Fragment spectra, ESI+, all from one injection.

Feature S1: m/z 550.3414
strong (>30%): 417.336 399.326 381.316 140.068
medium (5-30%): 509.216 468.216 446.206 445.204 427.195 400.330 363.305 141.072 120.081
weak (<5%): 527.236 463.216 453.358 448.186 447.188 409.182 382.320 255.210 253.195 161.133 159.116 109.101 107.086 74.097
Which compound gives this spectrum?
Tentative composition C27H52NO8S+. Elutes at 136 s.

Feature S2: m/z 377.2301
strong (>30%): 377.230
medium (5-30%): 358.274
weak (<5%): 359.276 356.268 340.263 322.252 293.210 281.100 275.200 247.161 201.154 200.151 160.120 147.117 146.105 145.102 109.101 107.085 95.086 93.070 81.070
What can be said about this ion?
Tentative composition C20H34NaO5+. Another ion of the same compound would help confirm this. Elutes at 137 s.

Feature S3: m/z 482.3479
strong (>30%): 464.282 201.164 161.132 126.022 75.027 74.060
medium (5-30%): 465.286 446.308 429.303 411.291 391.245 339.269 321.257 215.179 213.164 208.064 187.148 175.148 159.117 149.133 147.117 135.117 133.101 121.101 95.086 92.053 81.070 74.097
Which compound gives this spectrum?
Tentative composition C27H48NO6+. Another ion of the same compound would help confirm this. Elutes at 137 s.
Peak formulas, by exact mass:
  m/z 74.060 C3H8NO+
  m/z 74.097 C4H12N+
  m/z 81.070 C6H9+
  m/z 95.086 C7H11+
  m/z 121.101 C9H13+
  m/z 133.101 C10H13+
  m/z 135.117 C10H15+
  m/z 147.117 C11H15+
  m/z 149.133 C11H17+
  m/z 159.117 C12H15+
  m/z 161.132 C12H17+
  m/z 175.148 C13H19+
  m/z 187.148 C14H19+
  m/z 201.164 C15H21+
  m/z 213.164 C16H21+
  m/z 215.179 C16H23+
  m/z 321.257 C24H33+
  m/z 339.269 C24H35O+
  m/z 411.291 C27H39O3+ (loss of H9NO3)

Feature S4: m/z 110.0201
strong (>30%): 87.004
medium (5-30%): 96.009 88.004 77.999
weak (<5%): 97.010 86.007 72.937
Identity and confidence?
Likely magnesium adduct ion: MgC2H4N3O+. A better scan would help confirm this. Elutes at 137 s.

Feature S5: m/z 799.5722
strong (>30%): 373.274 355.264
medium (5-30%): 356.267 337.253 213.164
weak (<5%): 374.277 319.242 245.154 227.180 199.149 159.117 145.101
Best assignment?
Tentative composition C48H79O9+. Another ion of the same compound would help confirm this. Elutes at 138 s.
Peak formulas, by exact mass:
  m/z 159.117 C12H15+
  m/z 213.164 C16H21+
  m/z 245.154 C16H21O2+
  m/z 319.242 C24H31+
  m/z 337.253 C24H33O+
  m/z 355.264 C24H35O2+
  m/z 373.274 C24H37O3+

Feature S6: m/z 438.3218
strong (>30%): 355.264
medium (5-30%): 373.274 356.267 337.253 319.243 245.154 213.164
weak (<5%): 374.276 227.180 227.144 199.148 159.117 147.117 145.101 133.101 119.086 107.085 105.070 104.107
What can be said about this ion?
Tentative composition C25H44NO5+. Elutes at 138 s.
Peak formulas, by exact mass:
  m/z 147.117 C11H15+
  m/z 213.164 C16H21+
  m/z 319.243 C24H31+
  m/z 337.253 C24H33O+
  m/z 355.264 C24H35O2+ (loss of CH9NO3)
  m/z 373.274 C24H37O3+ (loss of CH7NO2)

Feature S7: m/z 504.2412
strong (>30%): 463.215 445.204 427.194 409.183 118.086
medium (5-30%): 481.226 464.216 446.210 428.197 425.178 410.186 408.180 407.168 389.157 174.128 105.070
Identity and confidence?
Candidate ion formulas, none certain: C27H38NO6S+ (81% of fragment height). Under C27H38NO6S+: assigned ions: 463.215 C25H35O6S+, 445.204 C25H33O5S+, 427.194 C25H31O4S+, 425.178 C25H29O4S+, 409.183 C25H29O3S+, 408.180 C24H26NO5+, 407.168 C25H27O3S+, 389.157 C25H25O2S+, 174.128 C12H16N+, 118.086 C5H12NO2+, 105.070 C8H9+. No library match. Elutes at 138 s.

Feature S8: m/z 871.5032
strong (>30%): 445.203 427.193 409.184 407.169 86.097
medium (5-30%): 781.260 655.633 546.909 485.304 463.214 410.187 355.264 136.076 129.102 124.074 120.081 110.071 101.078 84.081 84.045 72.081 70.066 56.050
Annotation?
Small ions: 136.076 C8H10NO+, 129.102 C6H13N2O+, 120.081 C8H10N+, 110.071 C5H8N3+, 86.097 C5H12N+, 84.081 C5H10N+, 84.045 C4H6NO+, 72.081 C4H10N+, 70.066 C4H8N+, 56.050 C3H6N+. No formula scored well. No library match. Elutes at 139 s.

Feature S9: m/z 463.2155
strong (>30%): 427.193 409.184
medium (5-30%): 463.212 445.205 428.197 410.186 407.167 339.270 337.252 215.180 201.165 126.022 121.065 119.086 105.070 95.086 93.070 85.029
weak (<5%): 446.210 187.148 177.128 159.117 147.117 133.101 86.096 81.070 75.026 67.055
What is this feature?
Losses from the precursor: H2O to 445.205, 3 H2O to 409.184. Small ions: 121.065 C8H9O+, 119.086 C9H11+, 105.070 C8H9+, 95.086 C7H11+, 93.070 C7H9+, 85.029 C4H5O2+. No formula scored well. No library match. Elutes at 139 s.

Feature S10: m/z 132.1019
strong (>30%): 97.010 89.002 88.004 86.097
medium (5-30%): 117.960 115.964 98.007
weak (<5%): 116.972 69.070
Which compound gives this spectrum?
Tentatively Leucine, CC(C)CC(N)C(=O)O or a related isomer (C6H13NO2, [M+H]+). Much of the strong signal is not assigned to this ion. Elutes at 139 s.

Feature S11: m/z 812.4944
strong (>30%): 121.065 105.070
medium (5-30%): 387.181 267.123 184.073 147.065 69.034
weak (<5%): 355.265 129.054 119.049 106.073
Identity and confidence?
Small ions: 147.065 C6H11O4+, 121.065 C8H9O+, 105.070 C8H9+, 69.034 C4H5O+. No formula scored well. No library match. Elutes at 141 s.

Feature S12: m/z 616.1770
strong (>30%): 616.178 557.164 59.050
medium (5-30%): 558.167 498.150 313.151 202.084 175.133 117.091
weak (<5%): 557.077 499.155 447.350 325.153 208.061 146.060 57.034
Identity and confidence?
Small ions: 117.091 C6H13O2+, 59.050 C3H7O+, 57.034 C3H5O+. Candidate ion formulas, none certain: C28H30N3O13+ (87% of fragment height). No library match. Elutes at 142 s.

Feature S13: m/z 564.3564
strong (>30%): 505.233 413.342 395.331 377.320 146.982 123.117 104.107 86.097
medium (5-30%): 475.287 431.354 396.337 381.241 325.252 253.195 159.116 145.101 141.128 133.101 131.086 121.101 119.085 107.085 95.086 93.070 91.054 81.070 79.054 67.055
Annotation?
The ion is C28H54NO8S+. Elutes at 142 s.

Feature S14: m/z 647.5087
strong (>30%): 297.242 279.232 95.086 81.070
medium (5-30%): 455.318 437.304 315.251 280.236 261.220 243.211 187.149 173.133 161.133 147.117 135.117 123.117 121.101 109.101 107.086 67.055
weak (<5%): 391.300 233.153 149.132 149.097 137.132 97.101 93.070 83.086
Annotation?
Small ions: 173.133 C13H17+, 161.133 C12H17+, 147.117 C11H15+, 135.117 C10H15+, 123.117 C9H15+, 121.101 C9H13+, 109.101 C8H13+, 107.086 C8H11+, 95.086 C7H11+, 81.070 C6H9+, 67.055 C5H7+. No formula scored well. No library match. Elutes at 143 s.

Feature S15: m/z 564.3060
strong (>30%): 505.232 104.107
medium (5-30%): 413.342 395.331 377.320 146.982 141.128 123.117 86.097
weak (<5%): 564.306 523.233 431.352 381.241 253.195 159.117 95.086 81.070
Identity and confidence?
Tentatively the lipid LPC 20:5 (C28H48NO7P, [M+Na]+). Elutes at 144 s.
Peak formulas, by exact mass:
  m/z 86.097 C5H12N+
  m/z 104.107 C5H14NO+
  m/z 123.117 C9H15+
  m/z 141.128 C9H17O+
  m/z 146.982 C2H5NaO4P+
  m/z 253.195 C19H25+
  m/z 505.232 C25H39NaO7P+ (loss of C3H9N)
  m/z 564.306 C28H48NNaO7P+ precursor

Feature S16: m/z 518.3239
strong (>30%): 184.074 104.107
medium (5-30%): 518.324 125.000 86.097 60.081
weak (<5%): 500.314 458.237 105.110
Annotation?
Likely formula C26H48NO7P ([M+H]+, ion C26H49NO7P+). Class: Glycerophospholipids. Elutes at 145 s.
Peak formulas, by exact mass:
  m/z 60.081 C3H10N+
  m/z 86.097 C5H12N+
  m/z 104.107 C5H14NO+
  m/z 125.000 C2H6O4P+
  m/z 184.074 C5H15NO4P+
  m/z 518.324 C26H49NO7P+ precursor

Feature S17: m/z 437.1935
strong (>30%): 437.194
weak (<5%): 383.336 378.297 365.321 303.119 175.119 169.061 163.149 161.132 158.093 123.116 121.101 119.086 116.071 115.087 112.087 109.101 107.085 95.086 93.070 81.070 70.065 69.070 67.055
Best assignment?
Small ions: 169.061 C7H9N2O3+, 163.149 C12H19+, 161.132 C12H17+, 158.093 C6H12N3O2+, 121.101 C9H13+, 119.086 C9H11+, 116.071 C5H10NO2+, 115.087 C5H11N2O+, 112.087 C5H10N3+, 109.101 C8H13+, 107.085 C8H11+, 95.086 C7H11+, 93.070 C7H9+, 81.070 C6H9+, 70.065 C4H8N+, 69.070 C5H9+, 67.055 C5H7+. Candidate ion formulas, none certain: C22H25N6O4+ (79% of fragment height). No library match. Elutes at 145 s.

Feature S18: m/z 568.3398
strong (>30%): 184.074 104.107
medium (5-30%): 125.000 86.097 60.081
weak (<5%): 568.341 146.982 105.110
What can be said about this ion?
Tentatively the lipid LPC 22:6 (C30H50NO7P, [M+H]+). Elutes at 147 s.
Peak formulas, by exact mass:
  m/z 60.081 C3H10N+
  m/z 86.097 C5H12N+
  m/z 104.107 C5H14NO+
  m/z 125.000 C2H6O4P+
  m/z 184.074 C5H15NO4P+
  m/z 568.341 C30H51NO7P+ precursor

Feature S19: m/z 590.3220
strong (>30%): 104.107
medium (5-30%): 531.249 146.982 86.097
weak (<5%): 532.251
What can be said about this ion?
Likely the lipid LPC 22:6 (C30H50NO7P, [M+Na]+). Elutes at 148 s.
Peak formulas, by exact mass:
  m/z 86.097 C5H12N+
  m/z 104.107 C5H14NO+
  m/z 146.982 C2H5NaO4P+
  m/z 531.249 C27H41NaO7P+ (loss of C3H9N)
